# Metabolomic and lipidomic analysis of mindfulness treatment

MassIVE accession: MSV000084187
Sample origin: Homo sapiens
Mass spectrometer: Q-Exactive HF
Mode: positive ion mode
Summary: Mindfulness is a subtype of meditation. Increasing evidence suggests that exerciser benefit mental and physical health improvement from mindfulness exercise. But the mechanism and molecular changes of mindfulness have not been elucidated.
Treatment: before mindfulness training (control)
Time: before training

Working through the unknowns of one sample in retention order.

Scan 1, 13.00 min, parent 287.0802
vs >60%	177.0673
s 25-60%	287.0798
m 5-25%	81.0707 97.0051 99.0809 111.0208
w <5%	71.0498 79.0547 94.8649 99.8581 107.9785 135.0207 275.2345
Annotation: Tentatively CCC1(COP(C)(=O)OC)COP(C)(=O)OC1 or a related isomer (C9H20O6P2, [M+H]+). Likely class: Organooxygen compounds. Estimated probability 0.53.
Fragment ions: 287.0798 = C9H21O6P2+ precursor | 177.0673 = C7H14O3P+ | 111.0208 = C2H8O3P+ | 99.0809 = C6H11O+ | 97.0051 = CH6O3P+ | 81.0707 = C6H9+
Possible structures for C9H20O6P2 [M+H]+ (probability): CCC1(COP(C)(=O)OC)COP(C)(=O)OC1 46% | none of these 54%

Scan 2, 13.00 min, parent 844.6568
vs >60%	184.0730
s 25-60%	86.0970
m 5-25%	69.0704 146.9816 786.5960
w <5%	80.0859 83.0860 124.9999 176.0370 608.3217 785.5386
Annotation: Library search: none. No formula scored well. Small ions: 86.0970 C5H12N+, 69.0704 C5H9+.

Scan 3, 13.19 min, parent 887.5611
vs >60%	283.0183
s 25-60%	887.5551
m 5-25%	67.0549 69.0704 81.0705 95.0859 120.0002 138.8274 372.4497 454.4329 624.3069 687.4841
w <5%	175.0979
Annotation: Probably PI 36:1, C45H85O13P, as [M+Na]+. Estimated probability 0.73.
Fragment ions: 887.5551 = C45H85NaO13P+ precursor | 283.0183 = C6H13NaO9P+ | 175.0979 = C8H15O4+ | 95.0859 = C7H11+ | 81.0705 = C6H9+ | 69.0704 = C5H9+ | 67.0549 = C5H7+

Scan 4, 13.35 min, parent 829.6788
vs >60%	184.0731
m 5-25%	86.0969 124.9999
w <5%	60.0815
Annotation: Ion formula probably C47H94N2O7P+. Estimated probability 0.64.
Fragment ions: 184.0731 = C5H15NO4P+ | 124.9999 = C2H6O4P+ | 86.0969 = C5H12N+

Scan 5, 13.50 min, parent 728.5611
vs >60%	339.2890 728.5680
s 25-60%	95.0855 390.2756
m 5-25%	55.0551 57.0705 67.0546 69.0702 81.0703 83.0859 93.0704 97.1015 109.1008 111.1170 121.1020 135.1166 243.1030 264.1767 292.2971 337.2718 341.2073 342.2096 359.2191 360.2204 392.2907 455.3311
w <5%	74.8875
Annotation: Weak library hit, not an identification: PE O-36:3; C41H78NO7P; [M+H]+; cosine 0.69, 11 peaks. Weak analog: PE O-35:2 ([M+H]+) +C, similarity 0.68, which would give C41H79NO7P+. No formula scored well. Small ions: 135.1166 C10H15+, 121.1020 C9H13+, 111.1170 C8H15+, 109.1008 C8H13+, 97.1015 C7H13+, 95.0855 C7H11+, 93.0704 C7H9+, 83.0859 C6H11+, 81.0703 C6H9+, 69.0702 C5H9+, 67.0546 C5H7+, 57.0705 C4H9+, 55.0551 C4H7+.

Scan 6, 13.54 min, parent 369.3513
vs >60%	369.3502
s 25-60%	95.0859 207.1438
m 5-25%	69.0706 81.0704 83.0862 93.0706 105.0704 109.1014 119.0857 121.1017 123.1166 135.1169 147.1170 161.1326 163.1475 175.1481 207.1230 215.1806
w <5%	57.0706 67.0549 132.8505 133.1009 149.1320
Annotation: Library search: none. No formula scored well. Small ions: 161.1326 C12H17+, 147.1170 C11H15+, 135.1169 C10H15+, 133.1009 C10H13+, 123.1166 C9H15+, 121.1017 C9H13+, 119.0857 C9H11+, 109.1014 C8H13+, 105.0704 C8H9+, 95.0859 C7H11+, 93.0706 C7H9+, 83.0862 C6H11+, 81.0704 C6H9+, 69.0706 C5H9+, 67.0549 C5H7+, 57.0706 C4H9+.

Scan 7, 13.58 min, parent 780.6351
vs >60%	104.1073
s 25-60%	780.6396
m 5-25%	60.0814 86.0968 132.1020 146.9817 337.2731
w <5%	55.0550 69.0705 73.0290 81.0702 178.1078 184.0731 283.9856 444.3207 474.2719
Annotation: Likely formula C46H86NO8 ([M]+, ion C46H86NO8+). Likely class: Glycerolipids. Estimated probability 0.89.
Fragment ions: 780.6396 = C46H86NO8+ precursor | 337.2731 = C21H37O3+ | 132.1020 = C6H14NO2+ | 104.1073 = C5H14NO+ | 86.0968 = C5H12N+ | 60.0814 = C3H10N+

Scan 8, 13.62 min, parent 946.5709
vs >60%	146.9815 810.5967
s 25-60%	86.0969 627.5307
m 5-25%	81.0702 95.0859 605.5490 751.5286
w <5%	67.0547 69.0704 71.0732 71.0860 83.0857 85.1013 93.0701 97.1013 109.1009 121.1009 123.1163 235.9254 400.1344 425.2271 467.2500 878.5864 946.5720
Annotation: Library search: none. No formula scored well. Small ions: 95.0859 C7H11+, 86.0969 C5H12N+, 81.0702 C6H9+. Possible markers: 86.0969 (leucine or isoleucine immonium).

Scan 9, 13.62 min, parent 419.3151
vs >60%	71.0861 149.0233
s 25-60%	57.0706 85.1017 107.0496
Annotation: Tentatively Maxacalcitol, C=C1C(=CC=C2CCCC3(C)C2CCC3C(C)OCCC(C)(C)O)CC(O)CC1O or a related isomer (C26H42O4, [M+H]+). Likely class: Benzene and substituted derivatives. Estimated probability 0.57.
Fragment ions: 149.0233 = C8H5O3+ | 107.0496 = C7H7O+ | 85.1017 = C6H13+ | 71.0861 = C5H11+ | 57.0706 = C4H9+
Possible structures for C26H42O4 [M+H]+ (probability): Maxacalcitol, C=C1C(=CC=C2CCCC3(C)C2CCC3C(C)OCCC(C)(C)O)CC(O)CC1O 44% | Diisononyl phthalate, CC(C)CCCCCCOC(=O)c1ccccc1C(=O)OCCCCCCC(C)C 8% | Bis(3,5,5-trimethylhexyl) phthalate, CC(CCOC(=O)c1ccccc1C(=O)OCCC(C)CC(C)(C)C)CC(C)(C)C 3% | none of these 45%

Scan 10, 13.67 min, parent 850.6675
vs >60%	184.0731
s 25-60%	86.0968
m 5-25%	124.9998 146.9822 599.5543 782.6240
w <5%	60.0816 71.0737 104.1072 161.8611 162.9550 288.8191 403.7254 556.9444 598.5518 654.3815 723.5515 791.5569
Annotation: Probably PC O-42:5, C50H92NO7P, as [M+H]+. Estimated probability 0.86.
Fragment ions: 782.6240 = C49H85NO4P+ (loss of CH8O3) | 599.5543 = C37H76O3P+ | 184.0731 = C5H15NO4P+ | 124.9998 = C2H6O4P+ | 86.0968 = C5H12N+

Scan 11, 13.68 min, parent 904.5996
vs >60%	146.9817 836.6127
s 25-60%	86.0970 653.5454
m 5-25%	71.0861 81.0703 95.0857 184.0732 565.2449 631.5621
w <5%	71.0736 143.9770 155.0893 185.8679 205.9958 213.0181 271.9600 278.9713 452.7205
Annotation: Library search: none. No formula scored well. Small ions: 95.0857 C7H11+, 86.0970 C5H12N+, 81.0703 C6H9+, 71.0861 C5H11+.

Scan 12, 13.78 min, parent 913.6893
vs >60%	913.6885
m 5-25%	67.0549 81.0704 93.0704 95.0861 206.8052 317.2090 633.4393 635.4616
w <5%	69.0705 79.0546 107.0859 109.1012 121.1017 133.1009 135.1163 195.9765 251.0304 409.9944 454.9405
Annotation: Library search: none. No formula scored well. Small ions: 133.1009 C10H13+, 121.1017 C9H13+, 109.1012 C8H13+, 107.0859 C8H11+, 95.0861 C7H11+, 93.0704 C7H9+, 81.0704 C6H9+, 79.0546 C6H7+, 69.0705 C5H9+, 67.0549 C5H7+.

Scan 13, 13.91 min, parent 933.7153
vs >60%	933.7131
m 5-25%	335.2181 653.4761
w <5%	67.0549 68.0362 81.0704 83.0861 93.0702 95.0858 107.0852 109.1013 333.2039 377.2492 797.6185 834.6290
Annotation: Ion formula probably C57H98NaO8+. Estimated probability 0.74.
Fragment ions: 933.7131 = C57H98NaO8+ precursor | 377.2492 = C26H33O2+ | 333.2039 = C18H30NaO4+ | 109.1013 = C8H13+ | 107.0852 = C8H11+ | 95.0858 = C7H11+ | 93.0702 = C7H9+ | 83.0861 = C6H11+ | 81.0704 = C6H9+ | 67.0549 = C5H7+

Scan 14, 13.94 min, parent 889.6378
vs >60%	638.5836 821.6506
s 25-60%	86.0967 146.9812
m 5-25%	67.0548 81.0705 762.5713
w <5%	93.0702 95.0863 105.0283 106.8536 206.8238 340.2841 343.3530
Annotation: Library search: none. No formula scored well. Small ions: 86.0967 C5H12N+, 81.0705 C6H9+, 67.0548 C5H7+. Possible markers: 86.0967 (leucine or isoleucine immonium).

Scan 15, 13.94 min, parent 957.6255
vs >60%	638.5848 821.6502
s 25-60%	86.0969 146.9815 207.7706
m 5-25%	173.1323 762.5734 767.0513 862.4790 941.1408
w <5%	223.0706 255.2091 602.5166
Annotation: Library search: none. No formula scored well. Small ions: 173.1323 C13H17+, 86.0969 C5H12N+. Possible markers: 86.0969 (leucine or isoleucine immonium).

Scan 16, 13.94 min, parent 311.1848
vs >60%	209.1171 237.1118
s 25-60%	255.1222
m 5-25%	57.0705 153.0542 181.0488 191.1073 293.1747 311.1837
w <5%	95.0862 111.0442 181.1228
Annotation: Likely formula C17H26O5 ([M+H]+, ion C17H27O5+). Estimated probability 0.83.
Fragment ions: 311.1837 = C17H27O5+ precursor | 293.1747 = C17H25O4+ (loss of H2O) | 255.1222 = C13H19O5+ (loss of C4H8) | 237.1118 = C13H17O4+ (loss of C4H10O) | 209.1171 = C12H17O3+ | 191.1073 = C12H15O2+ | 181.1228 = C11H17O2+ | 153.0542 = C8H9O3+ | 111.0442 = C6H7O2+ | 95.0862 = C7H11+ | 57.0705 = C4H9+

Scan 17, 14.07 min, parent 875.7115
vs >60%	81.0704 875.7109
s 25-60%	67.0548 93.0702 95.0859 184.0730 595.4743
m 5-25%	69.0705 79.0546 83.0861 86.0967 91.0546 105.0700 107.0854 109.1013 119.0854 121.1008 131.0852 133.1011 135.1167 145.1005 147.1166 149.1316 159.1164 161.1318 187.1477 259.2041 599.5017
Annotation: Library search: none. No formula scored well. Small ions: 147.1166 C11H15+, 135.1167 C10H15+, 133.1011 C10H13+, 131.0852 C10H11+, 121.1008 C9H13+, 119.0854 C9H11+, 109.1013 C8H13+, 107.0854 C8H11+, 105.0700 C8H9+, 95.0859 C7H11+, 93.0702 C7H9+, 91.0546 C7H7+, 86.0967 C5H12N+, 83.0861 C6H11+, 81.0704 C6H9+, 79.0546 C6H7+, 69.0705 C5H9+, 67.0548 C5H7+. Possible markers: 91.0546 (benzyl or tropylium).

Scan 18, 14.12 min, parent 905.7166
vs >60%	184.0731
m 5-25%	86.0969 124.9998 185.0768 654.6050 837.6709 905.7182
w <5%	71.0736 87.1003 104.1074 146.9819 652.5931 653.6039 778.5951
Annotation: Probably PC O-46:6, C54H98NO7P, as [M+H]+. What was isolated is the M+1 isotope of that ion. Estimated probability 0.73.

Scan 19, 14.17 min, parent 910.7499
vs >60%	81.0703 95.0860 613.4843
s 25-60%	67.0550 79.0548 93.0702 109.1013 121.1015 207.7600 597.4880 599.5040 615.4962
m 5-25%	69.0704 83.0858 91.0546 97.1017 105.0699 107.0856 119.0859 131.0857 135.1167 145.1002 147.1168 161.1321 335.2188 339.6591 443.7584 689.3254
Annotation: Likely formula C57H96O7 ([M+NH4]+, ion C57H100NO7+). Likely class: Glycerolipids. Estimated probability 0.92.
Fragment ions: 613.4843 = C39H65O5+ | 599.5040 = C39H67O4+ | 597.4880 = C39H65O4+ | 161.1321 = C12H17+ | 147.1168 = C11H15+ | 135.1167 = C10H15+ | 131.0857 = C10H11+ | 121.1015 = C9H13+ | 119.0859 = C9H11+ | 109.1013 = C8H13+ | 107.0856 = C8H11+ | 105.0699 = C8H9+ | 97.1017 = C7H13+ | 95.0860 = C7H11+ | 93.0702 = C7H9+ | 91.0546 = C7H7+ | 83.0858 = C6H11+ | 81.0703 = C6H9+ | 79.0548 = C6H7+ | 69.0704 = C5H9+ | 67.0550 = C5H7+
